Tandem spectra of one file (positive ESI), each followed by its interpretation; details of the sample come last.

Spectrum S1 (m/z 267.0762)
strong (>30%): 57.0512 155.1205 156.0496 68.0495 [C4H6N+] 121.9943 120.0780 [C6H11NNa+] 114.9323 138.0016 [C6H4NOS+] 136.0097 150.1215 184.0599 143.0764 133.0824 221.0786 70.0660 [C4H8N+]
medium (5-30%): 205.0568 [C8H10N2NaO3+] 207.9585 78.0165 97.0105 [C5H5S+] 139.0842 [C5H12N2NaO+] 121.0800 97.9673 [CHNNaOS+]
Annotation: Best ion formula, uncertain: C10H16N2NaO3S+. A better scan would help confirm this. tR 0.5 min.
Ranked candidates for C10H16N2O3S [M+Na]+: Cyclo(L-Pro-OMet), C[S+]([O-])CCC1NC(=O)C2CCCN2C1=O (0.26); not listed (0.74)

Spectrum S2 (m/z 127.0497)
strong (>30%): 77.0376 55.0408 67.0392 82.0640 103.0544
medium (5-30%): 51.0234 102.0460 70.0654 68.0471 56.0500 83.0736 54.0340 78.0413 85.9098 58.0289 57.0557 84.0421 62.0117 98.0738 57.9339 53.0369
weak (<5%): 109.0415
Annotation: Best ion formula, uncertain: C5H7N2O2+. A better scan would help confirm this. Some main peaks are unassigned, so the spectrum may be mixed. tR 0.5 min.

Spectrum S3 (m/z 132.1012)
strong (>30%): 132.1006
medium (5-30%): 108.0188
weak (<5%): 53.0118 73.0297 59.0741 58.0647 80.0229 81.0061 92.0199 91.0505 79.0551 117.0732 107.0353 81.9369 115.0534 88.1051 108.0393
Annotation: Best ion formula, uncertain: C6H14NO2+. tR 0.4 min.

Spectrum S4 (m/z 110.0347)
strong (>30%): 55.0286 [C2H3N2+]
medium (5-30%): 82.0382 [C3H4N3+] 110.0341 [C4H4N3O+ precursor] 67.0405 67.0282 [C3H3N2+] 92.0498 55.9325 96.0059 55.0507 82.0618
weak (<5%): 65.0373 70.0317 54.0328 94.0267 80.0449 97.0494
Annotation: Likely formula C4H3N3O ([M+H]+, ion C4H4N3O+). tR 0.5 min.

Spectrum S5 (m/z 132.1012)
strong (>30%): 132.1010 [C6H14NO2+ precursor] 58.0654 [C3H8N+] 59.0716 73.0282 [C3H5O2+]
medium (5-30%): 106.0640 60.0810 [C3H10N+] 107.0472 117.0583 92.0272 77.0366 117.0709 64.9232 80.0504 [C5H6N+] 108.0452 105.0675 79.0589 105.0421 107.0610 89.0356
weak (<5%): 90.9059 53.0414 115.0915
Annotation: The ion is C6H14NO2+. A better scan would help confirm this. tR 0.6 min.
Ranked candidates: (2-hydroxy-3-oxopropyl)-trimethylazanium, C[N+](C)(C)CC(O)C=O as [M]+ (0.17); Beta-alanine betaine, C[N+](C)(C)CCC(=O)[O-] as [M+H]+ (0.13); not listed (0.70)

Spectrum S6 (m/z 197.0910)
strong (>30%): 86.0600 [C4H8NO+] 68.0506 [C4H6N+] 141.0648 [C6H9N2O2+] 58.0660 [C3H8N+]
medium (5-30%): 69.0532 56.0496 [C3H6N+] 80.0487 [C5H6N+] 84.0441 [C4H6NO+] 95.0574 96.0411 69.0381 142.0652 66.0344 [C4H4N+] 169.0719
weak (<5%): 55.0158 67.0554 59.0526 123.0566 106.0654 60.0425 61.0109
Annotation: Likely formula C9H12N2O3 ([M+H]+, ion C9H13N2O3+). tR 0.6 min.
Ranked candidates for C9H12N2O3 [M+H]+: C=CCN1C(=O)N2CCCC2(O)C1=O (0.04); C=CCN1C(=O)C2CC(O)CN2C1=O (in silico) (0.03); C=CC1NC(=O)C2CC(O)CN2C1=O (in silico) (0.03); O=C1C2CC(O)CN2C(=O)N1C1CC1 (in silico) (0.03); not listed (0.87)

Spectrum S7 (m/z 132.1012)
strong (>30%): 58.0653 [C3H8N+]
medium (5-30%): 53.0132 51.0238 [C4H3+] 53.0378 [C4H5+] 69.0081 56.0143 [C2H2NO+] 54.0007
weak (<5%): 77.0386 59.0733 80.0215 60.0764 81.0071 78.0446 93.0549
Annotation: Likely formula C6H13NO2 ([M+H]+, ion C6H14NO2+). tR 0.4 min.

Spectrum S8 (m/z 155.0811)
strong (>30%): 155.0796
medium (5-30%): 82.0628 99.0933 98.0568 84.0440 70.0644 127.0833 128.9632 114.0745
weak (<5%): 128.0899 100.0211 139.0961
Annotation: The ion is C7H11N2O2+. tR 0.5 min.

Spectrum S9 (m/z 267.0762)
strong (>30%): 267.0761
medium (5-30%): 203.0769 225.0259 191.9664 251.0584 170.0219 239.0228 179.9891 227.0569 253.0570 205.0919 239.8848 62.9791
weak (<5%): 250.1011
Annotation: Best ion formula, uncertain: C10H16N2NaO3S+. A better scan would help confirm this. tR 0.4 min.

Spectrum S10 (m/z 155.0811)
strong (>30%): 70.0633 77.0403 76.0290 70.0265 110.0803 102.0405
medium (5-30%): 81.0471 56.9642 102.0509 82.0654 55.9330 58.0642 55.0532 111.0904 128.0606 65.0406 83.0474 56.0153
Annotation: Best ion formula, uncertain: C7H11N2O2+. Some main peaks are unassigned, so the spectrum may be mixed. tR 0.5 min.

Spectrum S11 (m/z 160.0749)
strong (>30%): 130.0639 [C9H8N+]
medium (5-30%): 143.0737 77.0368 [C6H5+] 103.0520 117.0577 131.0663 115.0540 [C9H7+] 58.0644 105.0683 [C8H9+] 129.0575 118.0601 89.0384 [C7H5+] 142.0645 [C10H8N+] 91.0510 80.0484 [C5H6N+] 141.0532 119.0649 58.0374 90.0450
weak (<5%): 68.0366 101.0372 [C8H5+] 79.0533 [C6H7+]
Annotation: Tentatively quinolin-4-ylmethanol, OCc1ccnc2ccccc12 (C10H9NO, [M+H]+). tR 0.5 min.
Ranked candidates for C10H9NO [M+H]+: quinolin-4-ylmethanol, OCc1ccnc2ccccc12 (0.56); not listed (0.44)

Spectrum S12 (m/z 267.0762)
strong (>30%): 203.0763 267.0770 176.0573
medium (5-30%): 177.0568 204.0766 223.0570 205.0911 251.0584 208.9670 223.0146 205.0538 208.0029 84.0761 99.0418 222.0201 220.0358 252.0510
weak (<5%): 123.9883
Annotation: Best ion formula, uncertain: C10H16N2NaO3S+. A better scan would help confirm this. tR 0.5 min.

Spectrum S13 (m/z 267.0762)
strong (>30%): 267.0770 [C10H16N2NaO3S+ precursor]
medium (5-30%): 203.0764 [C9H12N2NaO2+]
weak (<5%): 249.0536 223.9630 176.0507 205.0928 [C9H14N2NaO2+] 204.0772 136.0627 182.9752
Annotation: Best ion formula, uncertain: C10H16N2NaO3S+. tR 0.5 min.
Ranked candidates for C10H16N2O3S [M+Na]+: Cyclo(L-Pro-OMet), C[S+]([O-])CCC1NC(=O)C2CCCN2C1=O (0.41); not listed (0.59)

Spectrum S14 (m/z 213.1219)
strong (>30%): 213.1232 [C10H17N2O3+ precursor]
medium (5-30%): 185.1272 [C9H17N2O2+] 72.0821 [C4H10N+] 86.0580
weak (<5%): 100.0755 [C5H10NO+] 140.0647 154.0374 122.0968 [C8H12N+] 139.1228 [C8H15N2+] 169.0639 114.0527 58.0633 84.0790 [C5H10N+] 195.0709 96.0786 165.8632 187.1363 128.0690 [C6H10NO2+] 140.1139 207.2362
Annotation: Best ion formula, uncertain: C10H17N2O3+. tR 0.6 min.
Ranked candidates for C10H16N2O3 [M+H]+: staphyloamide B, CC(C)C1NC(=O)C2(O)CCCN2C1=O (0.16); CC(C)C1NC(=O)C2CC(O)CN2C1=O (0.12); not listed (0.72)

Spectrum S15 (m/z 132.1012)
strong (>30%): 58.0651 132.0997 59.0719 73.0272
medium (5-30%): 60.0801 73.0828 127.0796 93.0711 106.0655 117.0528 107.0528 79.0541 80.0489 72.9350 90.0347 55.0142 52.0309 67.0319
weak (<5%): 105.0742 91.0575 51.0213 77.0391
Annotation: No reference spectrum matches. Candidate ion formulas, none certain: C6H14NO2+, score 0.61. Under C6H14NO2+: assigned ions: 80.0489 C5H6N+, 79.0541 C6H7+, 73.0272 C3H5O2+, 60.0801 C3H10N+, 58.0651 C3H8N+, 51.0213 C4H3+. Precursor loses C3H9N to 73.0272. tR 0.6 min.

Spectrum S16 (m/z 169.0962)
strong (>30%): 70.0659 [C4H8N+] 72.0449 [C3H6NO+]
medium (5-30%): 169.0949 [C8H13N2O2+ precursor] 71.0721 85.0375 86.0603 [C4H8NO+] 96.0808 [C6H10N+] 138.0855 98.0580 128.0262 58.0287 [C2H4NO+]
weak (<5%): 93.0653 [C2H9N2O2+] 153.0628 139.0942 129.0569 98.0491 69.0600 56.0494 124.0745 123.0518 54.0561 141.1077
Annotation: Tentatively Cyclo(-Ala-Pro), CC1N=C(O)C2CCCN2C1=O or a related isomer (C8H12N2O2, [M+H]+). tR 0.6 min.
Ranked candidates for C8H12N2O2 [M+H]+: Cyclo(-Ala-Pro), CC1N=C(O)C2CCCN2C1=O (0.40); not listed (0.60)

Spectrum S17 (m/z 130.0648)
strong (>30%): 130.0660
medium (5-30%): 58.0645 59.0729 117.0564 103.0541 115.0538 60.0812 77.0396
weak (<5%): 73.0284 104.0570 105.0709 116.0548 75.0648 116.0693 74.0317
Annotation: The ion is C9H8N+. A better scan would help confirm this. tR 0.5 min.

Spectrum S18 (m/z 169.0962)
strong (>30%): 70.0650 [C4H8N+]
medium (5-30%): 72.0467 169.0954 [C8H13N2O2+ precursor] 98.0456 142.0644 54.9835 97.0732 138.0794 115.0908 94.0284 [C5H4NO+] 86.0607 [C4H8NO+] 68.0491 [C4H6N+] 111.0528 96.0809 [C6H10N+] 79.0526 [C6H7+]
weak (<5%): 71.0666 130.1276 112.0370 98.0572 142.1186 72.0840 137.1048
Annotation: Likely formula C8H12N2O2 ([M+H]+, ion C8H13N2O2+). tR 0.7 min.
Ranked candidates for C8H12N2O2 [M+H]+: Cyclo(-Ala-Pro), CC1N=C(O)C2CCCN2C1=O (0.31); not listed (0.69)

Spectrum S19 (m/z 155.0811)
strong (>30%): 70.0655 [C4H8N+] 82.0640 [C5H8N+]
medium (5-30%): 99.0911 [C5H11N2+] 155.0821 [C7H11N2O2+ precursor] 85.0391 [C3H5N2O+] 58.0294 [C2H4NO+] 114.0411 127.0845 [C6H11N2O+] 128.0848 71.0668 100.0951
weak (<5%): 81.0366 138.0534 [C7H8NO2+] 58.0634 57.0436 83.0685 132.0877
Annotation: Likely Cyclo-prolylglycine, O=C1NCC(=O)N2CCCC12 or a close isomer (C7H10N2O2, [M+H]+). A better scan would help confirm this. tR 0.5 min.
Ranked candidates for C7H10N2O2 [M+H]+: Cyclo-prolylglycine, O=C1NCC(=O)N2CCCC12 (0.83); not listed (0.17)

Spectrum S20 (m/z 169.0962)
strong (>30%): 169.0957 [C8H13N2O2+ precursor]
medium (5-30%): 70.0644 [C4H8N+] 125.0713 [C6H9N2O+] 129.0615 68.0487 [C4H6N+]
weak (<5%): 110.0740 72.0438 [C3H6NO+] 141.1353 122.0914 86.0615 114.0371 100.0732 72.0790 [C4H10N+] 69.0295 98.0018 86.0927 110.0557 97.1038 133.0187 143.0174 139.0515 109.9785
Annotation: Likely formula C8H12N2O2 ([M+H]+, ion C8H13N2O2+). tR 0.6 min.

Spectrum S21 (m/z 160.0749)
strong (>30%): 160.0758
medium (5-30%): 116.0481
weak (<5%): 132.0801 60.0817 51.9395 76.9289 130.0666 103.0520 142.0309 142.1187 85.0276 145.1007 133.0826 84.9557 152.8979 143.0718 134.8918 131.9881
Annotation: Likely formula C10H9NO ([M+H]+, ion C10H10NO+). tR 0.6 min.

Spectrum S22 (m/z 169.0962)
strong (>30%): 169.0977 [C8H13N2O2+ precursor] 70.0650 [C4H8N+]
medium (5-30%): 68.0503 [C4H6N+] 124.0740 [C7H10NO+] 69.0683 [C5H9+] 69.0573 99.0284
weak (<5%): 56.0495 [C3H6N+] 126.0899 [C7H12NO+] 126.0424 138.9051 127.0464 110.0585 [C6H8NO+] 96.0782 98.0569 112.0480 84.0390 109.1018 125.0694 [C6H9N2O+] 67.0125 114.0554 [C5H8NO2+] 97.0767 [C5H9N2+]
Annotation: Likely formula C8H12N2O2 ([M+H]+, ion C8H13N2O2+). tR 0.6 min.
Ranked candidates for C8H12N2O2 [M+H]+: Cyclo(-Ala-Pro), CC1N=C(O)C2CCCN2C1=O (0.34); 2-[(2S)-pyrrolidine-2-carbonyl]prop-2-enamide, C=C(C(N)=O)C(=O)C1CCCN1 (0.03); not listed (0.63)

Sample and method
Species: Antarctic bacteria
Instrument: Agilent QTOF
Treatment: sodium nitroprusside (SNP)
Medium: M1
Project: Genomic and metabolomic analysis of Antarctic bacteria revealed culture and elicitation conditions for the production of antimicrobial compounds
